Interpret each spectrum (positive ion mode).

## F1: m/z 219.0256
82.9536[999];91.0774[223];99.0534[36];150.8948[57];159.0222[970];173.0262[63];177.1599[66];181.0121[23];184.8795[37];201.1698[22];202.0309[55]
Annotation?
Reads as inorganic or metal-containing ion. This scan alone may not settle the call. It comes off at 1.8 min.

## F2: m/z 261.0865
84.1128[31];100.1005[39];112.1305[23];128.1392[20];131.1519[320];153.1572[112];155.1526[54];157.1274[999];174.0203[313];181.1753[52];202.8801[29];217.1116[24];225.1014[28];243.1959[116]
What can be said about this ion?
The ion is C8H18N2NaO4S+. This scan alone may not settle the call. Much of the strong signal is not assigned to this ion. It comes off at 1.8 min.

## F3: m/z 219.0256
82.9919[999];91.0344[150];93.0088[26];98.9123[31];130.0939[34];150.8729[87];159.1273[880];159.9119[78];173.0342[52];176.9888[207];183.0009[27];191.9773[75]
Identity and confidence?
Reads as inorganic or metal-containing ion. This scan alone may not settle the call. It comes off at 1.9 min.

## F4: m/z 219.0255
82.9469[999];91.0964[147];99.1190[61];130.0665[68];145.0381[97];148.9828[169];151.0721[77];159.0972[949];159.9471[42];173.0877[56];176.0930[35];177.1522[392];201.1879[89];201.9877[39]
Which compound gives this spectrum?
Reads as inorganic or metal-containing ion. This scan alone may not settle the call. It comes off at 1.9 min.

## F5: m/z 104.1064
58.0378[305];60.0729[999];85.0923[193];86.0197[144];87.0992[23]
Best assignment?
The ion is C5H14NO+. This scan alone may not settle the call. Much of the strong signal is not assigned to this ion. It comes off at 1.9 min.

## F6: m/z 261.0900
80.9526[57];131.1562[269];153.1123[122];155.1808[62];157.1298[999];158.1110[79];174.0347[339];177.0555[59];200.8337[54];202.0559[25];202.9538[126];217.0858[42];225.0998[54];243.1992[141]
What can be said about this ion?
Ion formula probably C8H18N2NaO4S+. This scan alone may not settle the call. It comes off at 1.9 min.

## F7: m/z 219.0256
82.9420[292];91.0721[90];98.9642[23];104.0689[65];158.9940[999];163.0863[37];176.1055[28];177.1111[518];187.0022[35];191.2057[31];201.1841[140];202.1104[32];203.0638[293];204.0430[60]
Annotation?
Reads as inorganic or metal-containing ion. This scan alone may not settle the call. It comes off at 1.9 min.

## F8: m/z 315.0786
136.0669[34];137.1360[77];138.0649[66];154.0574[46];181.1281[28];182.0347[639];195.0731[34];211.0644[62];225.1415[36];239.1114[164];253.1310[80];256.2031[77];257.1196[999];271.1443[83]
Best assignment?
Ion formula probably C10H16N2NaO8+. This scan alone may not settle the call. Much of the strong signal is not assigned to this ion. It comes off at 1.9 min.

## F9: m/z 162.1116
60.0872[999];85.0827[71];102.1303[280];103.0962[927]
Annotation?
The ion is C7H16NO3+. This scan alone may not settle the call. Much of the strong signal is not assigned to this ion. It comes off at 1.9 min.

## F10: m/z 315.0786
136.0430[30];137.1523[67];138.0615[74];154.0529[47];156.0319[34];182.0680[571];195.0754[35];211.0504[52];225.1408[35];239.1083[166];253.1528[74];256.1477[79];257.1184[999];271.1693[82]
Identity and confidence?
Ion formula probably C10H16N2NaO8+. This scan alone may not settle the call. Much of the strong signal is not assigned to this ion. It comes off at 1.9 min.

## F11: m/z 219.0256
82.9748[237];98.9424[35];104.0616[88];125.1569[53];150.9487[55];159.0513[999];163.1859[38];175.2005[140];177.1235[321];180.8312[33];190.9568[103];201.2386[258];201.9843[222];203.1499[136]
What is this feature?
Reads as inorganic or metal-containing ion. This scan alone may not settle the call. It comes off at 1.9 min.

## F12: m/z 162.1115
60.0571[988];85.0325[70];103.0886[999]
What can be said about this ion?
Ion formula probably C7H16NO3+. This scan alone may not settle the call. Much of the strong signal is not assigned to this ion. It comes off at 1.9 min.

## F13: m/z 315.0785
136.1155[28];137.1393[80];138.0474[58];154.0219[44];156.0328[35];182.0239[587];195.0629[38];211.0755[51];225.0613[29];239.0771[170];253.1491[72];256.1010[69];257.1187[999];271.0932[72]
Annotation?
The ion is C10H16N2NaO8+. This scan alone may not settle the call. Much of the strong signal is not assigned to this ion. It comes off at 1.9 min.

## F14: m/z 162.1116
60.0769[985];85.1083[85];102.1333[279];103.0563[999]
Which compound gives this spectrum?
Ion formula probably C7H16NO3+. This scan alone may not settle the call. Much of the strong signal is not assigned to this ion. It comes off at 1.9 min.

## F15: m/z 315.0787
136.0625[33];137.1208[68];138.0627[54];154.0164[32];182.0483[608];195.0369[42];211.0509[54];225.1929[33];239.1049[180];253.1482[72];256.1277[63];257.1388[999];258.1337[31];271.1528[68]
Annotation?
The ion is C10H16N2NaO8+. This scan alone may not settle the call. Much of the strong signal is not assigned to this ion. It comes off at 1.9 min.

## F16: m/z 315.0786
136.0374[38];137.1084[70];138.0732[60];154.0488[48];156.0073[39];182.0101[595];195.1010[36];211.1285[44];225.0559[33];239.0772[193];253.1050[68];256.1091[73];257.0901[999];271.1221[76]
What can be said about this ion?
The ion is C10H16N2NaO8+. This scan alone may not settle the call. Much of the strong signal is not assigned to this ion. It comes off at 1.9 min.

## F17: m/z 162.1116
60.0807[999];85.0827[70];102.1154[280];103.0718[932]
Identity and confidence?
Ion formula probably C7H16NO3+. This scan alone may not settle the call. Much of the strong signal is not assigned to this ion. It comes off at 1.9 min.

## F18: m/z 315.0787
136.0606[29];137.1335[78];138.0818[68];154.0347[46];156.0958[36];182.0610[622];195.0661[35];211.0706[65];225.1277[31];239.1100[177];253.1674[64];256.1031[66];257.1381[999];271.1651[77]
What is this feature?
Ion formula probably C10H16N2NaO8+. This scan alone may not settle the call. Much of the strong signal is not assigned to this ion. It comes off at 2.0 min.

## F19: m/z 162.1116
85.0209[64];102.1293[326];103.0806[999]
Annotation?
Ion formula probably C7H16NO3+. This scan alone may not settle the call. Much of the strong signal is not assigned to this ion. It comes off at 2.0 min.

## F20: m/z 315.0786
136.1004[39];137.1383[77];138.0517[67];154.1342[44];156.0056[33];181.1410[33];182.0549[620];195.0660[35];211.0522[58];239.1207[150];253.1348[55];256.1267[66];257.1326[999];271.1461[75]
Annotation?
The ion is C10H16N2NaO8+. This scan alone may not settle the call. Much of the strong signal is not assigned to this ion. It comes off at 2.0 min.

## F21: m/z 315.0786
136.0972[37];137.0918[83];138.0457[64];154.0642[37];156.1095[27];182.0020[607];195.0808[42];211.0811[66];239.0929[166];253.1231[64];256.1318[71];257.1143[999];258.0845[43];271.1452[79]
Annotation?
Ion formula probably C10H16N2NaO8+. This scan alone may not settle the call. Much of the strong signal is not assigned to this ion. It comes off at 2.0 min.

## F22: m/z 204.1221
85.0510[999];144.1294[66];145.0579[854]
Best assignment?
Ion formula probably C9H18NO4+. This scan alone may not settle the call. It comes off at 2.0 min.

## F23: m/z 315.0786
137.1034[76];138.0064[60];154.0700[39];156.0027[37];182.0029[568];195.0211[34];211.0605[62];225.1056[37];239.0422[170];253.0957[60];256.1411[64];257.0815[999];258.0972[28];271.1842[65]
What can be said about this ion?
The ion is C10H16N2NaO8+. This scan alone may not settle the call. Much of the strong signal is not assigned to this ion. It comes off at 2.0 min.

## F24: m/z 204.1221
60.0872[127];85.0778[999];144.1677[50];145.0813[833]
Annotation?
The ion is C9H18NO4+. This scan alone may not settle the call. Much of the strong signal is not assigned to this ion. It comes off at 2.0 min.

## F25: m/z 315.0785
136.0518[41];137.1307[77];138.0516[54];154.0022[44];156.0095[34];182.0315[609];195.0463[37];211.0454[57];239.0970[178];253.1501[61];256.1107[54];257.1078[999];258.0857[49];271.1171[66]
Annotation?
Ion formula probably C10H16N2NaO8+. This scan alone may not settle the call. Much of the strong signal is not assigned to this ion. It comes off at 2.0 min.

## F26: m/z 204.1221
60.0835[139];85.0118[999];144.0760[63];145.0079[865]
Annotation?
The ion is C9H18NO4+. This scan alone may not settle the call. Much of the strong signal is not assigned to this ion. It comes off at 2.0 min.

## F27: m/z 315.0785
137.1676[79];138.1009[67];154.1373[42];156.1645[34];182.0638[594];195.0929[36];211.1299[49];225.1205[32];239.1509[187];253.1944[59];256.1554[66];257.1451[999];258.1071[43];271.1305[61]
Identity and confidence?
Ion formula probably C10H16N2NaO8+. This scan alone may not settle the call. Much of the strong signal is not assigned to this ion. It comes off at 2.0 min.

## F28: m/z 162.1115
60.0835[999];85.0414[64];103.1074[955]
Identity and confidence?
Ion formula probably C7H16NO3+. This scan alone may not settle the call. Much of the strong signal is not assigned to this ion. It comes off at 2.0 min.

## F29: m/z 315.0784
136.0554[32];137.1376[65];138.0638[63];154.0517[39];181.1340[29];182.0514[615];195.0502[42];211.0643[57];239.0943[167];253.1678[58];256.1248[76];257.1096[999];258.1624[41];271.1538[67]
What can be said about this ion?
Ion formula probably C10H16N2NaO8+. This scan alone may not settle the call. Much of the strong signal is not assigned to this ion. It comes off at 2.0 min.

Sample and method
Instrument: LTQ Orbitrap Velos (Thermo Scientific)
Run type: pooled QC
Data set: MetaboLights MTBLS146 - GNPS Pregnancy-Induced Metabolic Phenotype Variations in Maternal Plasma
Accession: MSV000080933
